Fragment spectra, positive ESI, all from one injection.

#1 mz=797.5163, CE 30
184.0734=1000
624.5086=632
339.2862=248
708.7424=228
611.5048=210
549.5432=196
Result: Best ion formula, uncertain: C43H75NO10P+. What was isolated is the M+1 isotope of that ion. tR 8.3 min.

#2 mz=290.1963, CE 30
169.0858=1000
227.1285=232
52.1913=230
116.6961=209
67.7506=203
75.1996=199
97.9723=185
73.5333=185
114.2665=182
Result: Best ion formula, uncertain: C14H28NO5+. This scan alone may not settle the call. Much of the strong signal is not assigned to this ion. The spectrum may be mixed. tR 8.3 min.

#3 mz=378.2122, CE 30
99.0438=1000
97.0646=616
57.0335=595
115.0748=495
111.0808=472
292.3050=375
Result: Likely formula C17H28O8 ([M+NH4]+, ion C17H32NO8+). tR 8.3 min.
Assigned peaks: m/z 57.0335 C3H5O+ | m/z 97.0646 C6H9O+ | m/z 99.0438 C5H7O2+ | m/z 111.0808 C7H11O+ | m/z 115.0748 C6H11O2+
Candidates for C17H28O8 [M+NH4]+, with the chance of each: 28% C(OCC(COCC1CO1)(COCC1CO1)COCC1CO1)C1CO1 | 5% CCC(=O)OCC(COC(=O)CC)(COC(=O)CC)COC(=O)CC | 67% not listed

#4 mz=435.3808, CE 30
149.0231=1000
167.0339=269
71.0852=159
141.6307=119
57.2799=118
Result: The ion is C26H52NaO3+. This ion alone may not settle the call. tR 8.3 min.

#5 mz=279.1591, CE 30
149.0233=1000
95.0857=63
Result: Likely formula C16H22O4 ([M+H]+, ion C16H23O4+). This scan alone may not settle the call. tR 8.3 min.
Assigned peaks: m/z 95.0857 C7H11+ loss of C9H12O4 | m/z 149.0233 C8H5O3+ loss of C8H18O
Candidates for C16H22O4 [M+H]+, with the chance of each: 30% Dibutyl phthalate, CCCCOC(=O)c1ccccc1C(=O)OCCCC | 13% Diisobutyl phthalate, CC(C)COC(=O)c1ccccc1C(=O)OCC(C)C | 3% Octyl hydrogen phthalate, CCCCCCCCOC(=O)c1ccccc1C(=O)O | 54% not listed

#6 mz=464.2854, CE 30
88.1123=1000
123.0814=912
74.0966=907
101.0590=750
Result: Best ion formula, uncertain: C22H42NO9+. This ion alone may not settle the call. tR 8.3 min.
Assigned peaks: m/z 74.0966 C4H12N+ | m/z 88.1123 C5H14N+ | m/z 101.0590 C5H9O2+

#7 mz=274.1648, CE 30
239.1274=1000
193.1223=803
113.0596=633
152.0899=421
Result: Best ion formula, uncertain: C13H24NO5+. The spectrum may be mixed. tR 8.3 min.
Assigned peaks: m/z 113.0596 C6H9O2+ loss of C7H15NO3 | m/z 193.1223 C12H17O2+ loss of CH7NO3 | m/z 239.1274 C13H19O4+ loss of H2O + NH3

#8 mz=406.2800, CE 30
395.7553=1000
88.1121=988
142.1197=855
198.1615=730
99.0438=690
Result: Best ion formula, uncertain: C20H40NO7+. This scan alone may not settle the call. The spectrum may be mixed. tR 8.3 min.
Assigned peaks: m/z 88.1121 C5H14N+ | m/z 99.0438 C5H7O2+

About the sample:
Organism or sample type: Caenorhabditis elegans
MS platform: Thermo Orbitrap ID-X Tribrid
Genotype: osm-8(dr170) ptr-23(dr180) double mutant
Medium: NGM plates with OP50, 51 mM NaCl
Time: day 1 adult
Material: whole worms (day 1 adults)
Method: positive mode lipidomics, C18
Sample: sample source: C.Elegans tissue
Project: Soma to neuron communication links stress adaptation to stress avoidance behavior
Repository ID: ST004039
